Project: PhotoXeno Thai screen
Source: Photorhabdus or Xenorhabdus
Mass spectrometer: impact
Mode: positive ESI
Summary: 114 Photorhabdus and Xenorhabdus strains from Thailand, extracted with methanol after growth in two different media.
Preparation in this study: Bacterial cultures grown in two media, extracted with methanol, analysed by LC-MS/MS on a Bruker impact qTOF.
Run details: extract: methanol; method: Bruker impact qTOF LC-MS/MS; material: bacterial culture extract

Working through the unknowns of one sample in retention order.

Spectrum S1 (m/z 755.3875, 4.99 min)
167.081 7 C8H11N2O2+
184.108 13 C8H14N3O2+
195.076 5 C9H11N2O3+
212.103 80 C9H14N3O3+
213.106 7
229.154 100 C11H21N2O3+
230.158 12
316.150 9
343.197 7
413.203 6
440.250 99
441.253 22
527.245 13
755.390 25 precursor
Interpretation: Ion C33H55N8O12+, likely [M+H]+ of C33H54N8O12; structure open. (p = 0.86)

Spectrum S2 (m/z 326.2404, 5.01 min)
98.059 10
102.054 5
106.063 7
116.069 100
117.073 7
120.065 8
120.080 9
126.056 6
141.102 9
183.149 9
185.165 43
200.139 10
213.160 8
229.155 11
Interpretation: Ranked ion formulas (unconfirmed): C17H32N3O3+ (96% of fragment height). Low-mass fragments fit 116.069 C5H10NO2+, 102.054 C4H8NO2+.

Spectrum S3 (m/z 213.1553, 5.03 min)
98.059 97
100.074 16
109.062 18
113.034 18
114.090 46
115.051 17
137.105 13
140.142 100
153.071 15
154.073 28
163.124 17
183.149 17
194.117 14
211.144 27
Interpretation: Low-mass fragments fit 140.142 C9H18N+.

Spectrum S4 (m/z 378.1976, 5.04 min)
116.070 38 C5H10NO2+
120.080 32
167.082 16 C8H11N2O2+
183.150 8 C10H19N2O+
184.108 10 C8H14N3O2+
185.165 10 C10H21N2O+
203.067 10
212.103 39
213.160 8
217.133 10 C13H17N2O+
229.155 100 C11H21N2O3+
230.158 16
263.139 14 C14H19N2O3+
376.221 11
Interpretation: Best ion formula, uncertain: C19H28N3O5+. This scan alone may not settle the call. (p = 0.78)

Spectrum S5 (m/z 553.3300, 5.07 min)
126.054 3
155.117 3
183.112 2
195.113 2
200.139 18 C9H18N3O2+
228.134 7 C10H18N3O3+
229.154 42 C11H21N2O3+
230.158 5
325.187 3
326.207 100
327.210 18
328.213 2
Interpretation: [M+H]+ of C26H44N6O7; a weak lead is CCC(C)C(NC(=O)C(N)CC(N)=O)C(=O)N1CCCC1C(=O)N1CCCC1C(=O)NC(CC(C)C)C(=O)O or something close to it. Likely class: Polypeptides. (p = 0.52).
Possible structures for C26H44N6O7 [M+H]+ (probability): CCC(C)C(NC(=O)C(N)CC(N)=O)C(=O)N1CCCC1C(=O)N1CCCC1C(=O)NC(CC(C)C)C(=O)O (30%) | CCC(C)C(NC(=O)C1CCCN1C(=O)C1CCCN1C(=O)C(NC(=O)C(N)CC(N)=O)C(C)CC)C(=O)O (in silico) (10%) | none of these (60%)

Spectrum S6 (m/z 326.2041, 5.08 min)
98.059 44 C5H8NO+
112.112 27 C7H14N+
116.069 34 C5H10NO2+
120.064 28 C4H10NO3+
120.080 43
126.054 29 C6H8NO2+
155.118 26 C8H15N2O+
169.136 21
195.113 28 C10H15N2O2+
200.140 30
201.123 35 C9H17N2O3+
215.139 23 C10H19N2O3+
228.134 24
229.154 100 C11H21N2O3+ (loss of C5H7NO)
Interpretation: Ion C16H28N3O4+, likely [M+H]+ of C16H27N3O4; structure open. This scan alone may not settle the call. (p = 0.74)

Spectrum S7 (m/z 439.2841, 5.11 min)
149.059 16 C9H9O2+
159.044 36 C10H7O2+
176.070 17 C10H10NO2+
183.149 37 C10H19N2O+
211.144 40 C11H19N2O2+
215.107 69 C14H15O2+
229.155 60 C11H21N2O3+
232.133 100 C14H18NO2+
233.117 23 C14H17O3+
250.144 71 C14H20NO3+
268.154 40 C14H22NO4+
326.207 66
407.181 16
425.191 21
Interpretation: Best ion formula, uncertain: C22H39N4O5+. (p = 0.59)

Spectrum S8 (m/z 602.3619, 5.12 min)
116.069 49 C5H10NO2+
136.086 67 C7H10N3+
183.149 72 C10H19N2O+
211.144 100 C11H19N2O2+
217.134 23 C13H17N2O+
229.155 81
244.129 39
245.115 44
249.171 53
277.166 95
326.206 86
358.196 47
487.302 31
602.364 52 precursor
Interpretation: Ion C30H48N7O6+, likely [M+H]+ of C30H47N7O6; structure open. Likely class: Polypeptides. This scan alone may not settle the call. (p = 0.89)

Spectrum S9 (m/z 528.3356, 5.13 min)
116.070 33 C5H10NO2+
120.080 49
136.075 46 C8H10NO+
173.128 31 C8H17N2O2+
183.149 25 C10H19N2O+
201.123 34 C9H17N2O3+
215.139 100 C10H19N2O3+
217.134 44 C13H17N2O+
218.136 24
245.129 35
262.126 29
263.138 25 C14H19N2O3+
286.176 50
524.257 28
Interpretation: Ion C25H46N5O7+, likely [M+H]+ of C25H45N5O7; structure open. (p = 0.77)

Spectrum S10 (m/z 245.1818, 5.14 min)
96.079 16 C6H10N+
97.064 17 C6H9O+
98.059 23 C5H8NO+
101.070 22 C4H9N2O+
103.053 21 C8H7+
110.069 13
113.105 25 C6H13N2+
120.079 55
141.102 17 C7H13N2O+
152.108 13 C9H14NO+ (loss of C3H11NO2)
154.072 42
169.133 51 C9H17N2O+ (loss of C3H8O2)
172.110 11
197.128 100 C10H17N2O2+ (loss of C2H8O)
Interpretation: Best ion formula, uncertain: C12H25N2O3+. Possibly formed in the source. (p = 0.54)

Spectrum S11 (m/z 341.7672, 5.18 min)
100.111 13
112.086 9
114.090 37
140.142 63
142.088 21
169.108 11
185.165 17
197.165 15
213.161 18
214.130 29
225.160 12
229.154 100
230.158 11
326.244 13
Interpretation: Low-mass fragments fit 140.142 C9H18N+, 100.111 C6H14N+.

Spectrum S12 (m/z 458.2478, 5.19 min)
110.070 25 C5H8N3+
116.069 100 C5H10NO2+
120.080 36
129.101 39 C6H13N2O+
156.076 26 C6H10N3O2+
169.132 28 C9H17N2O+
181.134 69 C10H17N2O+
197.128 40 C10H17N2O2+
197.164 34 C11H21N2O+
209.128 31 C11H17N2O2+
229.155 99
239.174 26 C13H23N2O2+
263.139 56
360.191 34
Interpretation: Best ion formula, uncertain: C22H32N7O4+. This scan alone may not settle the call. (p = 0.70)

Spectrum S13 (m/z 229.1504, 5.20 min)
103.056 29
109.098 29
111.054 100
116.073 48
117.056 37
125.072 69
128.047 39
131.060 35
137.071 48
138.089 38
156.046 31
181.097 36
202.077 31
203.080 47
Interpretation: Best ion formula, uncertain: C11H21N2O3+. Possibly formed in the source.

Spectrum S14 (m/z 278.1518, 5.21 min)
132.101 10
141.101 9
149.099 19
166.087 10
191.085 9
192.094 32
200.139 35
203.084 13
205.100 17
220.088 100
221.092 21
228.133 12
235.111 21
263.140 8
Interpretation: Ranked ion formulas (unconfirmed): C11H24N3O3S+ (90% of fragment height).

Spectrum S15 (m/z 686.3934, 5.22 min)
116.069 13
169.133 25 C9H17N2O+
183.149 12 C10H19N2O+
197.129 52 C10H17N2O2+
217.134 21 C13H17N2O+
229.155 34
245.114 100
246.116 14
294.181 19
326.207 36
440.250 12
441.251 13
489.234 22 C24H33N4O7+
686.399 43 precursor
Interpretation: [M+H]+ of C33H51N9O7; a weak lead is CCC(C)C(NC(=O)C1CCCN1C(=O)C(Cc1ccccc1)NC(=O)C1CCCN1C(=O)CNC(=O)C(N)CCCNC(=N)N)C(=O)O or something close to it. Likely class: Polypeptides. This scan alone may not settle the call. (p = 0.53).
Possible structures for C33H51N9O7 [M+H]+ (probability): CCC(C)C(NC(=O)C1CCCN1C(=O)C(Cc1ccccc1)NC(=O)C1CCCN1C(=O)CNC(=O)C(N)CCCNC(=N)N)C(=O)O (53%) | CC(C)CC(NC(=O)C1CCCN1C(=O)C(Cc1ccccc1)NC(=O)C1CCCN1C(=O)CNC(=O)C(N)CCCNC(=N)N)C(=O)O (in silico) (3%) | none of these (44%)

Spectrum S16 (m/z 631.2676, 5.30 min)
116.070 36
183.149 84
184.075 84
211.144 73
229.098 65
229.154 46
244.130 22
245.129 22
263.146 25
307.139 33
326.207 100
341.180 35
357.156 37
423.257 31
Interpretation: Low-mass fragments fit 116.070 C5H10NO2+.

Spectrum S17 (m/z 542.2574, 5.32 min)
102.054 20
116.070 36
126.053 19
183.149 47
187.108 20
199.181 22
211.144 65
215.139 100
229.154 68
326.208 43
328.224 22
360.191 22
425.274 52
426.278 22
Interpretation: Low-mass fragments fit 116.070 C5H10NO2+, 102.054 C4H8NO2+.

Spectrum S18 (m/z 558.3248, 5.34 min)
98.059 2
126.054 4 C6H8NO2+
171.149 5 C9H19N2O+
195.113 3
199.144 4 C10H19N2O2+
229.154 4
263.139 46
264.142 7
326.207 7
327.210 4
360.191 100 C19H26N3O4+
361.194 20
362.197 3
Interpretation: [M+H]+ of C29H43N5O6; a weak lead is CC(C)C(N)C(=O)NC(C(=O)N1CCCC1C(=O)N1CCCC1C(=O)NC(Cc1ccccc1)C(=O)O)C(C)C or something close to it. Likely class: Polypeptides. (p = 0.70).
Possible structures for C29H43N5O6 [M+H]+ (probability): CC(C)C(N)C(=O)NC(C(=O)N1CCCC1C(=O)N1CCCC1C(=O)NC(Cc1ccccc1)C(=O)O)C(C)C (70%) | none of these (30%)

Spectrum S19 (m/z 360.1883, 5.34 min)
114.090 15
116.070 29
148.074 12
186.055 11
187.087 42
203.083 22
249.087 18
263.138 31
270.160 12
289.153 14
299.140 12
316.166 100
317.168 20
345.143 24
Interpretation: Likely metal adduct ion. (p = 0.51)

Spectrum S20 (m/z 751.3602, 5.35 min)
136.075 26 C8H10NO+
166.086 27 C9H12NO2+
169.133 30 C9H17N2O+
197.128 32 C10H17N2O2+
209.092 14 C10H13N2O3+
233.128 39 C13H17N2O2+
261.123 49
263.139 84
326.171 54
360.191 32
461.240 14
489.234 85
490.237 22
751.362 100 precursor
Interpretation: Likely CC(C)C(NC(=O)C1CCCN1C(=O)C(N)Cc1ccc(O)cc1)C(=O)NC(CCC(=O)O)C(=O)N1CCCC1C(=O)NC(Cc1ccccc1)C(=O)O or a close isomer (C38H50N6O10, [M+H]+). Likely class: Carboxylic acids and derivatives. (p = 0.78).
Possible structures for C38H50N6O10 [M+H]+ (probability): CC(C)C(NC(=O)C1CCCN1C(=O)C(N)Cc1ccc(O)cc1)C(=O)NC(CCC(=O)O)C(=O)N1CCCC1C(=O)NC(Cc1ccccc1)C(=O)O (78%) | none of these (22%)

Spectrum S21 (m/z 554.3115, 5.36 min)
126.054 6 C6H8NO2+
171.149 5 C9H19N2O+
195.113 5 C10H15N2O2+
199.144 4
200.139 9 C9H18N3O2+
228.134 3
229.154 33 C11H21N2O3+
230.158 4
263.139 46
264.142 4
326.207 75
327.210 14
360.191 100
361.195 11
Interpretation: Ion C26H44N5O8+, likely [M+H]+ of C26H43N5O8; structure open. Likely class: Polypeptides. This scan alone may not settle the call. (p = 0.86).
Possible structures for C26H43N5O8 [M+H]+ (probability): CCC(C)C(NC(=O)C1CCCN1C(=O)C1CCCN1C(=O)C(NC(=O)C(N)CC(=O)O)C(C)CC)C(=O)O (in silico) (7%) | CCC(C)C(NC(=O)C(N)CC(=O)O)C(=O)N1CCCC1C(=O)N1CCCC1C(=O)NC(CC(C)C)C(=O)O (in silico) (3%) | none of these (90%)

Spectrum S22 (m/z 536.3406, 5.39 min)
116.069 25 C5H10NO2+
130.049 8 C5H8NO3+
183.149 48 C10H19N2O+
195.113 8 C10H15N2O2+
200.140 15
211.144 50 C11H19N2O2+
212.147 7
215.138 19 C10H19N2O3+
229.154 42 C11H21N2O3+
308.195 9 C16H26N3O3+
326.207 100
327.210 13
425.274 16
536.343 8 precursor
Interpretation: [M+H]+ of C27H45N5O6; a weak lead is CCC(C)C(NC(=O)C1CCCN1C(=O)C(CC(C)C)NC(=O)C1CCCN1)C(=O)N1CCCC1C(=O)O or something close to it. (p = 0.51).
Possible structures for C27H45N5O6 [M+H]+ (probability): CCC(C)C(NC(=O)C1CCCN1C(=O)C(CC(C)C)NC(=O)C1CCCN1)C(=O)N1CCCC1C(=O)O (16%) | none of these (84%)

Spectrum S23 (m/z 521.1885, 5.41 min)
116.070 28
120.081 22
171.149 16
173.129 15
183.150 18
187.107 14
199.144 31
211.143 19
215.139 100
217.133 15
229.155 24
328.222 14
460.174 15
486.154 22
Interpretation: Ranked ion formulas (unconfirmed): C28H29N2O8+ (96% of fragment height). Neutral losses: H2O + NH3 to 486.154. Low-mass fragments fit 116.070 C5H10NO2+.

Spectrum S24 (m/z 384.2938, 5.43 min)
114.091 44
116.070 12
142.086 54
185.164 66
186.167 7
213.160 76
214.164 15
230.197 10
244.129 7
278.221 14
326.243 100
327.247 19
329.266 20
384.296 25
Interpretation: Low-mass fragments fit 116.070 C5H10NO2+.

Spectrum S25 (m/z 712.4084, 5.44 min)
141.102 4 C7H13N2O+
181.097 3 C9H13N2O2+
183.124 5
211.145 3
213.123 2 C10H17N2O3+
217.134 2 C13H17N2O+
223.119 5
229.155 13
320.171 4
326.206 3
439.246 7
440.249 3
599.330 5
712.412 100 precursor
Interpretation: Best ion formula, uncertain: C35H54N9O7+. (p = 0.64)

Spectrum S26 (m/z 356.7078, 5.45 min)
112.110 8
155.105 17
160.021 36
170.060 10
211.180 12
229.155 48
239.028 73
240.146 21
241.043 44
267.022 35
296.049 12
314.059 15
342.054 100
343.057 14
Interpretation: Low-mass fragments fit 112.110 C7H14N+.

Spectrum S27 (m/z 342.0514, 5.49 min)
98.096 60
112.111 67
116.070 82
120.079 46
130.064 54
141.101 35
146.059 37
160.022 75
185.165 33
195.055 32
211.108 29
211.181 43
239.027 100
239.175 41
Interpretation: Best ion formula, uncertain: C16H12N3O4S+. This scan alone may not settle the call.

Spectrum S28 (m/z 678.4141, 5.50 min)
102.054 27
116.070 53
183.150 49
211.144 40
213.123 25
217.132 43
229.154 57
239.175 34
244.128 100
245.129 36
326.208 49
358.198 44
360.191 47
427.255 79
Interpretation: Low-mass fragments fit 116.070 C5H10NO2+, 102.054 C4H8NO2+.

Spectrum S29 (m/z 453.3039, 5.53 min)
98.095 26 C6H12N+
116.069 18 C5H10NO2+
154.159 70 C10H20N+
155.162 10
195.149 41 C11H19N2O+
211.180 72 C12H23N2O+
215.139 100 C10H19N2O3+
216.141 15
223.144 15 C12H19N2O2+
229.153 7 C11H21N2O3+
239.175 59 C13H23N2O2+
340.223 73
341.225 13
453.307 28 precursor
Interpretation: Ion C23H41N4O5+, likely [M+H]+ of C23H40N4O5; structure open. (p = 0.76)
